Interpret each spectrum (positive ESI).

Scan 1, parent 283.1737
45.0338 999 C2H5O+
45.0653 50
55.0540 159 C4H7+
59.0493 142 C3H7O+
85.0279 150 C4H5O2+
89.0581 166
101.0600 69 C5H9O2+
133.0872 259
198.9707 79
268.1875 76
Call: Likely Hexaethylene glycol, OCCOCCOCCOCCOCCOCCO or a close isomer (C12H26O7, [M+H]+). Likely class: Organooxygen compounds. Elutes at 6179 s.
Candidates for C12H26O7 [M+H]+, with the chance of each: Hexaethylene glycol, OCCOCCOCCOCCOCCOCCO: 0.45; not listed: 0.55

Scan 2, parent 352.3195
46.0648 230 C2H8N+
65.0380 99 C5H5+
67.0541 518 C5H7+
69.0694 173 C5H9+
73.0395 176
81.0697 459 C6H9+
93.0661 135
95.0854 999 C7H11+
98.1025 77
107.0845 98 C8H11+
109.1009 194 C8H13+
123.1162 827 C9H15+
125.1299 111
127.1104 111 C8H15O+
137.1267 182
142.1517 56
151.1422 88
161.1305 220
184.2051 107 C12H26N+
215.1832 86
223.1663 47
251.1997 198 C16H27O2+
252.1983 139
265.2139 167 C17H29O2+ (loss of C5H13N)
299.2636 48
319.2208 48
335.2863 48
352.3143 49
Call: Ion C22H42NO2+, likely [M+H]+ of C22H41NO2; structure open. Elutes at 6181 s.

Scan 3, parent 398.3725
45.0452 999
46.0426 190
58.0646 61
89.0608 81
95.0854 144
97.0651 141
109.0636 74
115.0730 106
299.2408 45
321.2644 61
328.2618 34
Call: Low-mass fragments fit 97.0651 C6H9O+, 95.0854 C7H11+, 58.0646 C3H8N+. Formula candidates: C23H48N3O2+ (score 0.41, explains 55%). Elutes at 6185 s.

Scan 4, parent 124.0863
42.0343 750 C2H4N+ (loss of C4H6N2)
42.0404 407
56.0494 96 C3H6N+ (loss of C3H4N2)
66.0336 48 C4H4N+ (loss of C2H6N2)
78.0334 72 C5H4N+ (loss of CH6N2)
83.0616 272
105.0427 153
124.0864 999 C6H10N3+ precursor
Call: Ion formula C6H10N3+; adduct and structure open. A better scan would help confirm this. Elutes at 6196 s.

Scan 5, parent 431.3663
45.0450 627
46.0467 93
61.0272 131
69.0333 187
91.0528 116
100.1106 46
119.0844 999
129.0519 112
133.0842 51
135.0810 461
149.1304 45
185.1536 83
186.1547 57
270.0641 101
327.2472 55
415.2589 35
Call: Low-mass fragments fit 135.0810 C9H11O+, 61.0272 C2H5O2+. Elutes at 6209 s.

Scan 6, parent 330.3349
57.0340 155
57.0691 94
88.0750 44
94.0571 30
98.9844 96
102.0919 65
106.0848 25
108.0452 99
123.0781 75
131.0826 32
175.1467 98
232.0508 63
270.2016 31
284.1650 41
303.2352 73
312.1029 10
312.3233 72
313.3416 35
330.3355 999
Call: Best ion formula, uncertain: C20H44NO2+. Elutes at 6227 s.

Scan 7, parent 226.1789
43.0548 394 C3H7+
45.0324 199 C2H5O+
55.0178 260 C3H3O+
55.0537 209 C4H7+
57.0695 447 C4H9+
58.0647 197 C3H8N+
67.0541 424 C5H7+
69.0703 522 C5H9+
71.0480 87 C4H7O+
72.0527 81
81.0706 999 C6H9+
82.0632 150
83.0851 731 C6H11+
86.0566 78
93.0706 119 C7H9+
95.0858 419 C7H11+
97.0639 390 C6H9O+
107.0847 556 C8H11+
109.1000 237 C8H13+
110.0961 448 C7H12N+
114.0888 125
130.0445 162
133.0475 74
133.0997 110
137.1297 90
144.1379 253 C8H18NO+ (loss of C5H6O)
145.1003 238 C11H13+ (loss of C2H11NO2)
173.1299 253
Call: Ion formula C13H24NO2+; adduct and structure open. A better scan would help confirm this. Elutes at 6230 s.

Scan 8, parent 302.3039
74.0606 116 C3H8NO+
81.0697 108 C6H9+
81.0909 12
85.0981 30
88.0756 178 C4H10NO+
88.1039 6
97.0973 72
106.0868 55 C4H12NO2+
123.1145 44
135.1179 99
153.0536 11
153.1750 14
220.1132 18
256.1285 27
259.1262 63
259.1584 8
274.0902 12
284.2885 7
284.8170 13
300.7201 22
302.3041 999 C18H40NO2+ precursor
Call: Ion formula C18H40NO2+; adduct and structure open. Elutes at 6235 s.
Candidates for C18H36O2 [M+NH4]+, with the chance of each: stearic acid, CCCCCCCCCCCCCCCCCC(=O)O: 0.30; Methyl heptadecanoate, CCCCCCCCCCCCCCCCC(=O)OC: 0.04; not listed: 0.66

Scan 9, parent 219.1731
57.0700 999 C4H9+
69.0658 38
105.0680 130
119.0864 32
121.0663 215
135.1153 199
145.0984 85
147.1195 121
149.0572 88
161.1313 135 C12H17+ (loss of C3H6O)
163.1097 142
203.1452 127
219.1730 258 C15H23O+ precursor
Call: Ion formula C15H23O+; adduct and structure open. A better scan would help confirm this. Elutes at 6244 s.
Candidates, with the chance of each: C=C1C=C(C(C)(C)C)C(=O)C(C(C)(C)C)=C1 as [M+H]+: 0.15; 3,5-Di-tert-butyl-4-hydroxybenzyl alcohol, CC(C)(C)c1cc(CO)cc(C(C)(C)C)c1O as [M+H-H2O]+: 0.10; 3,5-Di-tert-butylbenzaldehyde, CC(C)(C)c1cc(C=O)cc(C(C)(C)C)c1 as [M+H]+: 0.08; not listed: 0.67

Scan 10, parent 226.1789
41.0386 432 C3H5+
55.0542 339 C4H7+
57.0695 168 C4H9+
67.0530 587 C5H7+
69.0705 605 C5H9+
79.0534 427 C6H7+
81.0676 115
83.0853 790 C6H11+
93.0691 945 C7H9+
95.0828 187
97.0648 558 C6H9O+
97.1024 234
100.0755 547 C5H10NO+
105.0681 442
107.0480 142 C7H7O+
107.0847 999 C8H11+
108.0901 139
109.0996 423
121.0996 401
127.1109 123 C8H15O+ (loss of C5H9NO)
131.0835 811
133.0959 92
147.1206 82
149.1259 76
165.1216 267
173.1308 209
208.1675 80
211.0507 145
Call: Ion formula C13H24NO2+; adduct and structure open. A better scan would help confirm this. Elutes at 6267 s.

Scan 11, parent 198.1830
43.0549 461 C3H7+
55.0541 999 C4H7+
55.0764 46
57.0697 576 C4H9+
69.0326 325 C4H5O+
69.0681 228
71.0843 254 C5H11+
72.0792 145
80.0431 165
81.0698 348 C6H9+
83.0868 273
86.0594 551 C4H8NO+
95.0860 393 C7H11+
97.0630 204
100.0744 381 C5H10NO+ (loss of C7H14)
106.0639 259
107.0830 165
110.1026 429
121.0985 61
135.1133 447
180.0729 66
Call: Best ion formula, uncertain: C12H24NO+. A better scan would help confirm this. Elutes at 6273 s.
Candidates for C12H23NO [M+H]+, with the chance of each: Azacyclotridecan-2-one, O=C1CCCCCCCCCCCN1: 0.12; not listed: 0.88

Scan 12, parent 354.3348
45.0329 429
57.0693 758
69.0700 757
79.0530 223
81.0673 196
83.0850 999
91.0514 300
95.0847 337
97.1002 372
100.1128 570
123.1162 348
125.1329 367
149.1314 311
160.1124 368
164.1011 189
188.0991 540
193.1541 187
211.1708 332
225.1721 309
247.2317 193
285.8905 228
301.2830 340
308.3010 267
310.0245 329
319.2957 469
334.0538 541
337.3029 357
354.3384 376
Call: Best ion formula, uncertain: C22H44NO2+. Elutes at 6276 s.

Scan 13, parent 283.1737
45.0337 999 C2H5O+
72.0811 68
89.0598 406 C4H9O2+
133.0858 100 C6H13O3+
134.0394 42
145.0978 63
177.0875 150
177.1085 43
247.1699 59
266.1294 53
Call: Best ion formula, uncertain: C12H27O7+. Another ion of the same compound would help confirm this. Elutes at 6280 s.

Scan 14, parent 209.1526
43.0172 259 C2H3O+
45.0344 744 C2H5O+
55.0536 278 C4H7+
69.0697 397 C5H9+
79.0544 200 C6H7+
81.0695 247 C6H9+
83.0473 45
93.0695 769 C7H9+
94.0711 247
99.0767 285
103.0391 304
105.0702 492 C8H9+
107.0857 277 C8H11+
109.1003 108 C8H13+
111.0800 353 C7H11O+ (loss of C6H10O)
121.0997 626
126.0659 54
143.0855 604 C11H11+ (loss of C2H10O2)
149.1309 999
191.0672 371
209.1486 189
Call: Ion C13H21O2+, likely [M+H]+ of C13H20O2; structure open. Likely class: Prenol lipids. Elutes at 6286 s.

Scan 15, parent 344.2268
45.0338 560 C2H5O+
45.0444 358
80.0235 43
88.0742 158
89.0591 999 C4H9O2+
100.1082 46
115.0558 39
116.0705 63
126.0079 37
133.0844 46
149.1305 113
164.0779 63
177.0890 59
207.0974 58
238.1797 70
256.2119 85
287.8922 33
315.1357 35
326.1697 62
327.1933 47
Call: Tentatively heptaethylene glycol, OCCOCCOCCOCCOCCOCCOCCO (C14H30O8, [M+NH4]+). A better scan would help confirm this. Elutes at 6290 s.
Candidates for C14H30O8 [M+NH4]+, with the chance of each: heptaethylene glycol, OCCOCCOCCOCCOCCOCCOCCO: 0.51; not listed: 0.49

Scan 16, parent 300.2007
45.0340 999 C2H5O+
89.0602 960 C4H9O2+ from *CCOCCO
89.0934 37
133.0851 472 C6H13O3+ from *CCOCCOCCO
201.0924 62
210.1849 39
221.1342 101
238.1767 99
255.1725 104
255.2253 86
283.1710 172
Call: [M+NH4]+ of C12H26O7, probably Hexaethylene glycol, OCCOCCOCCOCCOCCOCCO. Elutes at 6309 s.
Candidates for C12H26O7 [M+NH4]+, with the chance of each: Hexaethylene glycol, OCCOCCOCCOCCOCCOCCO: 0.89; not listed: 0.11

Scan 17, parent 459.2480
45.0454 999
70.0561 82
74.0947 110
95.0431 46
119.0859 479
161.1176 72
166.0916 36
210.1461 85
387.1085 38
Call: Low-mass fragments fit 161.1176 C8H17O3+, 119.0859 C9H11+. Elutes at 6310 s.

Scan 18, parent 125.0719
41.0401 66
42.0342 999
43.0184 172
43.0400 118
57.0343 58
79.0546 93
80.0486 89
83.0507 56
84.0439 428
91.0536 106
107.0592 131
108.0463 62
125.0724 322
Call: Low-mass fragments fit 84.0439 C4H6NO+, 79.0546 C6H7+, 57.0343 C3H5O+, 43.0184 C2H3O+, 42.0342 C2H4N+. Often a marker: 84.0439 (glutamate or glutamine fragment); isomers are possible. Elutes at 6316 s.

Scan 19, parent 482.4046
45.0336 149 C2H5O+
45.0455 121
46.0421 232
85.0986 81
87.0462 48
89.0603 430
121.0514 134
133.0850 999
134.0861 121
137.0565 75
177.1116 489
185.1341 61
195.1204 75
207.1348 103
226.1771 49
226.2519 91 C15H32N+
239.1462 150
240.2311 209 C15H30NO+
256.2458 156
270.2825 72
283.1717 683
383.3611 89
393.2663 59
403.3326 95
418.0282 107
436.2178 137
447.4160 76
464.8834 67
Call: Best ion formula, uncertain: C25H56NO7+. A better scan would help confirm this. Elutes at 6323 s.

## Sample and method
Species: Homo sapiens
Acquired on: 6545 Q-TOF LC/MS
Dose: 12 uL injection
Data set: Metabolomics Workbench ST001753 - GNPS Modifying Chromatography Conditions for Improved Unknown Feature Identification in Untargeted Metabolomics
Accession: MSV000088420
